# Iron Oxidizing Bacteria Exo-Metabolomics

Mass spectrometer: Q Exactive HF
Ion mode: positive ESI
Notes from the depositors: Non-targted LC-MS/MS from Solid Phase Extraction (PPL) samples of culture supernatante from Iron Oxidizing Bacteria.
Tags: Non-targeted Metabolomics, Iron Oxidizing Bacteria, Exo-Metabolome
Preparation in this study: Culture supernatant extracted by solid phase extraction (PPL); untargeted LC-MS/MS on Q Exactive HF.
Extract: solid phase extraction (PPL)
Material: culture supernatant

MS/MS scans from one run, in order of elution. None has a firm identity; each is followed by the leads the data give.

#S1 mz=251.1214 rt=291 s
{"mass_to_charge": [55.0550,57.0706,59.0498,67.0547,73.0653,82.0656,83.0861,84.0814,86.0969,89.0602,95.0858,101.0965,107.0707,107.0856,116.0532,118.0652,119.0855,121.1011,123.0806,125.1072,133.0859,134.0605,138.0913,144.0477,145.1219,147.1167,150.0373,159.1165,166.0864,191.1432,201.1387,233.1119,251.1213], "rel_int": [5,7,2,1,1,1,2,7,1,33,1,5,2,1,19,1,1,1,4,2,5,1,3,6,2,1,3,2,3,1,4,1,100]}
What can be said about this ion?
Small ions: 138.0913 C8H12NO+, 123.0806 C8H11O+, 107.0707 C4H11O3+, 84.0814 C5H10N+, 59.0498 C3H7O+. Often a marker: 84.0814 (lysine or pipecolate immonium); isomers are possible. No confident formula. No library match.

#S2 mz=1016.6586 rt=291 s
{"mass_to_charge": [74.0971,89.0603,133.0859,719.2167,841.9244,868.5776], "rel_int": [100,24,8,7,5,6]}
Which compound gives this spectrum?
Small ions: 133.0859 C6H13O3+, 89.0603 C4H9O2+, 74.0971 C4H12N+. Often a marker: 89.0603 (polyethylene glycol unit); isomers are possible. No confident formula. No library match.

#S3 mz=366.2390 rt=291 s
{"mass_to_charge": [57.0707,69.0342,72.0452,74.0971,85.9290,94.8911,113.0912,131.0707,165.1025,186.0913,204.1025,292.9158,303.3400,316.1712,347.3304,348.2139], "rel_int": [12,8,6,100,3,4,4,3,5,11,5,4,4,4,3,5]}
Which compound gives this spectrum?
Small ions: 165.1025 C9H13N2O+, 74.0971 C4H12N+, 69.0342 C4H5O+. Tentative formulas, best first: C19H32N3O4+ (44% of fragment height). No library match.

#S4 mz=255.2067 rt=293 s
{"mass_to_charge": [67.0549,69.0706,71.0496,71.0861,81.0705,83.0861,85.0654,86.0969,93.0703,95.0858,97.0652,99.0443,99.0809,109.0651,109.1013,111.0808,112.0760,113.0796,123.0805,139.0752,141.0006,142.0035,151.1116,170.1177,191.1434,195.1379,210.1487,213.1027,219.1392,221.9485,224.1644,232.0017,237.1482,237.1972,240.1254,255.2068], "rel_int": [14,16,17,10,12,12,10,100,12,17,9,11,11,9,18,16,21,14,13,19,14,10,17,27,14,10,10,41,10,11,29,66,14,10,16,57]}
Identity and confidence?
Composition C14H27N2O2+; not identified further. A better scan would help confirm this.
Peak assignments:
  67.0549 = C5H7+
  69.0706 = C5H9+
  71.0496 = C4H7O+
  71.0861 = C5H11+
  81.0705 = C6H9+
  83.0861 = C6H11+
  85.0654 = C5H9O+
  86.0969 = C5H12N+
  93.0703 = C7H9+
  95.0858 = C7H11+
  97.0652 = C6H9O+
  99.0443 = C5H7O2+
  99.0809 = C6H11O+
  109.0651 = C7H9O+
  109.1013 = C8H13+
  111.0808 = C7H11O+
  112.0760 = C6H10NO+
  123.0805 = C8H11O+
  139.0752 = C8H11O2+
  151.1116 = C10H15O+
  170.1177 = C9H16NO2+
  191.1434 = C13H19O+
  195.1379 = C12H19O2+
  210.1487 = C12H20NO2+
  224.1644 = C13H22NO2+
  237.1972 = C14H25N2O+
  255.2068 = C14H27N2O2+ (precursor)

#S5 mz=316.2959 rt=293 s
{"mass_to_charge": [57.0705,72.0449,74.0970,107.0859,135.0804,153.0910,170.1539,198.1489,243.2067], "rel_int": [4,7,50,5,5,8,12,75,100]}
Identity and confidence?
Small ions: 74.0970 C4H12N+, 72.0449 C3H6NO+. Tentative formulas, best first: C17H38N3O2+ (64% of fragment height). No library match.

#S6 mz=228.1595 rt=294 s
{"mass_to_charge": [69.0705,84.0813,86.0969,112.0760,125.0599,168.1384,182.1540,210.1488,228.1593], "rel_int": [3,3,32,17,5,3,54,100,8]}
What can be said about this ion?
Ion C12H22NO3+, likely [M+H]+ of C12H21NO3; structure open.
Peak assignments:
  86.0969 = C5H12N+
  112.0760 = C6H10NO+
  125.0599 = C7H9O2+
  182.1540 = C11H20NO+
  210.1488 = C12H20NO2+
  228.1593 = C12H22NO3+ (precursor)

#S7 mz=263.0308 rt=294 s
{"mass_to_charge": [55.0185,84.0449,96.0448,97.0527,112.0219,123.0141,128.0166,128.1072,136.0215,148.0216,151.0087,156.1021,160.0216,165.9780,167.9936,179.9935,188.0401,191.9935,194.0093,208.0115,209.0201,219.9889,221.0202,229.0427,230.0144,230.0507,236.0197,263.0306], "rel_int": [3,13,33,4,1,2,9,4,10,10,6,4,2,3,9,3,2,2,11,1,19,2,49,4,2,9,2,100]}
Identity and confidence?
Ion C12H11N2OS2+, likely [M+H]+ of C12H10N2OS2; structure open. Likely class: Benzothiazoles.
Peak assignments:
  55.0185 = C3H3O+
  84.0449 = C4H6NO+
  96.0448 = C5H6NO+
  128.0166 = C5H6NOS+
  136.0215 = C7H6NS+
  148.0216 = C8H6NS+
  151.0087 = C7H5NOS+•
  160.0216 = C9H6NS+
  165.9780 = C7H4NS2+
  167.9936 = C7H6NS2+
  179.9935 = C8H6NS2+
  194.0093 = C9H8NS2+
  209.0201 = C9H9N2S2+
  221.0202 = C10H9N2S2+
  230.0507 = C12H10N2OS+•
  236.0197 = C11H10NOS2+
  263.0306 = C12H11N2OS2+ (precursor)

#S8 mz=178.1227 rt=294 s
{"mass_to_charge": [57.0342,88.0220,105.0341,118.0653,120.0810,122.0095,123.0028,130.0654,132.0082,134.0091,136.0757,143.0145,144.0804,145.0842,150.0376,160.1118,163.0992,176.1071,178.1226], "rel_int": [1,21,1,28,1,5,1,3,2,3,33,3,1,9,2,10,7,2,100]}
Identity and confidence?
Ion C11H16NO+, likely [M+H]+ of C11H15NO; structure open.
Peak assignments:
  105.0341 = C7H5O+
  118.0653 = C8H8N+
  130.0654 = C9H8N+
  136.0757 = C8H10NO+
  160.1118 = C11H14N+
  163.0992 = C10H13NO+•
  178.1226 = C11H16NO+ (precursor)

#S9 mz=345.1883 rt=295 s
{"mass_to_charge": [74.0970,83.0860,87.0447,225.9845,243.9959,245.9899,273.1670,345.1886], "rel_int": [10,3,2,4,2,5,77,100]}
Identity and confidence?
Ion formula probably C15H30NaO7+. Another ion of the same compound would help confirm this.

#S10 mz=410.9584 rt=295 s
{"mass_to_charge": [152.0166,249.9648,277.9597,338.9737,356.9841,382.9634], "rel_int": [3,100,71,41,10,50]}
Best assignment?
Reads as inorganic or metal-containing ion.

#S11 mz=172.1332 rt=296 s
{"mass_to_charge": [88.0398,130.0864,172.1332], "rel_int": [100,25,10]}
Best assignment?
Ion C9H18NO2+, likely [M+H]+ of C9H17NO2; structure open.
Peak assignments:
  88.0398 = C3H6NO2+
  130.0864 = C6H12NO2+
  172.1332 = C9H18NO2+ (precursor)

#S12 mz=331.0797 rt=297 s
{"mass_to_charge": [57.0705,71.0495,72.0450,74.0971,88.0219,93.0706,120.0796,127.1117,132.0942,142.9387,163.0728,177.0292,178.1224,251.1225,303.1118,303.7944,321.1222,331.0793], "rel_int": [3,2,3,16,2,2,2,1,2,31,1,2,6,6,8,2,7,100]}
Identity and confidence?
Precursor loses SO3 to 251.1225. Small ions: 93.0706 C7H9+, 74.0971 C4H12N+, 72.0450 C3H6NO+, 71.0495 C4H7O+, 57.0705 C4H9+. No confident formula. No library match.

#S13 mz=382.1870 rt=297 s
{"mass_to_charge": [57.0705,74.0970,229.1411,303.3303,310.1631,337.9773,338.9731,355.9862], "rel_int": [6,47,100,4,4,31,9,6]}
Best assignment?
Small ions: 74.0970 C4H12N+, 57.0705 C4H9+. No confident formula. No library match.

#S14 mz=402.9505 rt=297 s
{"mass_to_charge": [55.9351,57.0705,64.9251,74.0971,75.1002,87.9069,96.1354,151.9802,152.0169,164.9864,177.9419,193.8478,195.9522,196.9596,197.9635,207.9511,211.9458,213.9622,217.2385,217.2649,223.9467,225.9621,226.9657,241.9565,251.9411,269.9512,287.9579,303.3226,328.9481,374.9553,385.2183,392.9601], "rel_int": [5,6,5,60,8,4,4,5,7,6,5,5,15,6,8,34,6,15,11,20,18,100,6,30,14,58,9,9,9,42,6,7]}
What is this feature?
Reads as inorganic or metal-containing ion.

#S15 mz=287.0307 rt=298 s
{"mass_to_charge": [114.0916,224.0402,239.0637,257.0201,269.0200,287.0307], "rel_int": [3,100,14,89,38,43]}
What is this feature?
Ion formula probably C14H11N2OS2+.
Peak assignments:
  224.0402 = C13H8N2S+•
  239.0637 = C14H11N2S+
  257.0201 = C13H9N2S2+
  287.0307 = C14H11N2OS2+ (precursor)
Candidates, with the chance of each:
  [7-(hydroxymethylsulfanyl)phenazin-2-yl]sulfanylmethanol, OCSc1ccc2nc3cc(SCO)ccc3nc2c1 as [M+H-H2O]+, p=0.30
  OCc1ccc2c(c1)sc1nc(-c3ccsc3)cn12 as [M+H]+, p=0.06
  something else, p=0.64
